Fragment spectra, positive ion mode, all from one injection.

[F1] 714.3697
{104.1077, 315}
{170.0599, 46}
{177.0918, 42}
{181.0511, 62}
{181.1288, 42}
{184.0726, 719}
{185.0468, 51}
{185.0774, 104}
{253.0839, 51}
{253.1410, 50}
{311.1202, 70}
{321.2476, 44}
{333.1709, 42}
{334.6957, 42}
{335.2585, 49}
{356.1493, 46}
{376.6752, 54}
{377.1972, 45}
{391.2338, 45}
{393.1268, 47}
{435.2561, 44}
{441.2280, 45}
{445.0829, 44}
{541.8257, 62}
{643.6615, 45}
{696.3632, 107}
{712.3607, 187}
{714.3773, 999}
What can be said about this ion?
Ranked ion formulas (unconfirmed): C35H56NO14+ (score 0.21, explains 83%). Precursor loses H2O to 696.3632. Low-mass fragments fit 104.1077 C5H14NO+. Possible markers: 104.1077 (choline). Observed at 224 s.

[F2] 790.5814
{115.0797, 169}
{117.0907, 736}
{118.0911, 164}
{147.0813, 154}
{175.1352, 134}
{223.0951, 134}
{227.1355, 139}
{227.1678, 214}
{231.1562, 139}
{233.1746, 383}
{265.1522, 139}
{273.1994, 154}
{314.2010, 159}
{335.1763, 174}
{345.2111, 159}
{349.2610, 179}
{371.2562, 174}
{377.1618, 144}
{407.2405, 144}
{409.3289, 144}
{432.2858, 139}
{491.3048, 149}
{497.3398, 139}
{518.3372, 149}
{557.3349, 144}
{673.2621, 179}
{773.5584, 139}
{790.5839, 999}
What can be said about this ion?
Best ion formula, uncertain: C39H84NO14+. Another ion of the same compound would help confirm this. (p = 0.54). Observed at 353 s.

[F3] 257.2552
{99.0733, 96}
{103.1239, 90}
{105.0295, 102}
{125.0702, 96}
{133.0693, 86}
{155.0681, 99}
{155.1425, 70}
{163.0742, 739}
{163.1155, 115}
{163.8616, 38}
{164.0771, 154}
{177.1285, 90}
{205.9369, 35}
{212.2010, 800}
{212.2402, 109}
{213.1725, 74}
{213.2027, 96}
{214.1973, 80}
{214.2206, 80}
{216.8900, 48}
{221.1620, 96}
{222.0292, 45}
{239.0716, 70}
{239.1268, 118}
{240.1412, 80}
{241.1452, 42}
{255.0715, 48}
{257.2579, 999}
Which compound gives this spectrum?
Best ion formula, uncertain: C15H33N2O+. This scan alone may not settle the call. Observed at 242 s.

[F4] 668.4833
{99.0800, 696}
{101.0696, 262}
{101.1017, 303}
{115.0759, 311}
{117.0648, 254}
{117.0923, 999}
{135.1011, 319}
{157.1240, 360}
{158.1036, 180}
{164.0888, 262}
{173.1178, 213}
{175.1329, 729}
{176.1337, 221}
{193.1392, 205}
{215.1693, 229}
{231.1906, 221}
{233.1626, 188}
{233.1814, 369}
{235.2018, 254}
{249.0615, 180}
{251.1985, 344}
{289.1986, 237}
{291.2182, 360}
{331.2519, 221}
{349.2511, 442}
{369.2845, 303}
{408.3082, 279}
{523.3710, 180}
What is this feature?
Low-mass fragments fit 157.1240 C9H17O2+, 135.1011 C6H15O3+, 101.0696 C4H9N2O+. Observed at 525 s.

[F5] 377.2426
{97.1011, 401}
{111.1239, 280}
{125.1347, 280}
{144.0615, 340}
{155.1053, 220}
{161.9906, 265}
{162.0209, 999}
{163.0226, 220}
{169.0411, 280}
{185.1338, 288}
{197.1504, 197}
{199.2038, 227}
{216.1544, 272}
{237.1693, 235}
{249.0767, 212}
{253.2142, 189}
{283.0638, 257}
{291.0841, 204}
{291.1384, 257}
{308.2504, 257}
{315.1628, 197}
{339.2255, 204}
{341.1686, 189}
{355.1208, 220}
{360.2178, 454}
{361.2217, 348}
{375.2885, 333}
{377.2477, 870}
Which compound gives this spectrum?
Precursor loses NH3 to 360.2178. Low-mass fragments fit 97.1011 C7H13+. Observed at 261 s.

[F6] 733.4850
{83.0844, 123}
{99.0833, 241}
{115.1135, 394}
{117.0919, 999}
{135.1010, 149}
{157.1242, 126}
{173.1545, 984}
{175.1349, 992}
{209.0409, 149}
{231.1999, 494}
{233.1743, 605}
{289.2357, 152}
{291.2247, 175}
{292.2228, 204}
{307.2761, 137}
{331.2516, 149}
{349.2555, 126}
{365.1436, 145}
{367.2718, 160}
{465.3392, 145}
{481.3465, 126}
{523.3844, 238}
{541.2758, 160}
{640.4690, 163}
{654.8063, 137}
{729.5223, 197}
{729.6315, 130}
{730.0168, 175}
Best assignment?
Low-mass fragments fit 157.1242 C9H17O2+, 135.1010 C6H15O3+, 115.1135 C7H15O+, 83.0844 C6H11+. Observed at 567 s.

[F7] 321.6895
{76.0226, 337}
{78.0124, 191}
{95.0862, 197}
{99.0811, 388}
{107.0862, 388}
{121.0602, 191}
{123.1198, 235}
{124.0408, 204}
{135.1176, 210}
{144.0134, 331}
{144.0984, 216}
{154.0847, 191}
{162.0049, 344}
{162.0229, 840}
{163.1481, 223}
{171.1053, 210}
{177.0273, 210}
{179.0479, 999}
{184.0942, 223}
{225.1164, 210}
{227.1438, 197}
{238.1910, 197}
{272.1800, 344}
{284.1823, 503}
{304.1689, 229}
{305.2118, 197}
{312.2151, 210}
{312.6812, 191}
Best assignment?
Low-mass fragments fit 107.0862 C8H11+, 95.0862 C7H11+. Observed at 229 s.

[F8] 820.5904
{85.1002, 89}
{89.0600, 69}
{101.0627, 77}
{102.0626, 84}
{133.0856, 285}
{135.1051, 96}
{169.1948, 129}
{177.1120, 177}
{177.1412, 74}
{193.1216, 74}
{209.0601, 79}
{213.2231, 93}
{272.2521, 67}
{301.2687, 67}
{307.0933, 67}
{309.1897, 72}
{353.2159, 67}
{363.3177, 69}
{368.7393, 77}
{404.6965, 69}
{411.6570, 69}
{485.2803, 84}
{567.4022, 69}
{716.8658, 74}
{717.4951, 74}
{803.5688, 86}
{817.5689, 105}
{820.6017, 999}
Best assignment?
Precursor loses NH3 to 803.5688. Low-mass fragments fit 169.1948 C12H25+, 89.0600 C4H9O2+, 85.1002 C6H13+. Possible markers: 89.0600 (polyethylene glycol unit). Observed at 392 s.

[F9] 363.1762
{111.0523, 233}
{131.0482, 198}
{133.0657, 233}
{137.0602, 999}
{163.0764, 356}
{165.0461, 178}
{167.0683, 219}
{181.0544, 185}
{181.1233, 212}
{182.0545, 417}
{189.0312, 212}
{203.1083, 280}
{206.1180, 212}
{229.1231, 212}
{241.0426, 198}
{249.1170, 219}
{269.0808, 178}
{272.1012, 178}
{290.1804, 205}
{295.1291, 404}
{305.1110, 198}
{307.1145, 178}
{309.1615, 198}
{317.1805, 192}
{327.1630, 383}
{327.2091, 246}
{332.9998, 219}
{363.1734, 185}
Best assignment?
Ion formula C20H27O6+; adduct and structure open. This scan alone may not settle the call. Some main peaks are unassigned, so the spectrum may be mixed. Observed at 181 s.

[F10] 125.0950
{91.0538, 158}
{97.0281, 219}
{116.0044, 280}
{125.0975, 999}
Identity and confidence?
Ion formula C8H13O+; adduct and structure open. This scan alone may not settle the call. Observed at 90 s.

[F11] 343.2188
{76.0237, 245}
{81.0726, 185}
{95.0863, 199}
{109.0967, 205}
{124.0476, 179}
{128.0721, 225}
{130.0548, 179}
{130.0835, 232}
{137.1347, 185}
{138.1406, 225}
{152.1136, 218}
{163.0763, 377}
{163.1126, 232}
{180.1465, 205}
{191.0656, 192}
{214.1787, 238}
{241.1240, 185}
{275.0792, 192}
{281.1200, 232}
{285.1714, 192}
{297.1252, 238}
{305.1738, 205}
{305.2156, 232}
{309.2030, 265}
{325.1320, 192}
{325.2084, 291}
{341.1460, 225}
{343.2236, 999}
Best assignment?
Best ion formula, uncertain: C17H31N2O5+. This scan alone may not settle the call. Observed at 241 s.

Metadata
Source: Homo sapiens
Mass spectrometer: maXis
Preparation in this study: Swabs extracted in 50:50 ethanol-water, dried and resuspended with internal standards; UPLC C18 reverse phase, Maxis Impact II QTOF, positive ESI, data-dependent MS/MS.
Material: skin swab, armpit
Method: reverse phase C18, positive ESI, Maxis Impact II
Time: Week 3
Clinical group: healthy
Title: Lululemon clothes study
